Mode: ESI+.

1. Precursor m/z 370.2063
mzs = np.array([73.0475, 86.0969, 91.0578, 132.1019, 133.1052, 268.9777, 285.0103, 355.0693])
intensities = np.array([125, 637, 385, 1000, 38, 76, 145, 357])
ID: By mass alone: 132.1019 C6H14NO2+, 86.0969 C5H12N+. Retention 82 s.

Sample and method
Study design: Arabidopsis Col-0 plants were locally inoculated with avirulent or virulent Pseudomonas syringae, or MgCl2 as control, to induce systemic acquired resistance. Metabolomics of local infected leaves and uninfected distal leaves was compared.
Run type: pooled QC
Project: MetaboLights MTBLS1550 - GNPS Metabolomics analysis identifies metabolites associated with systemic acquired resistance in Arabidopsis
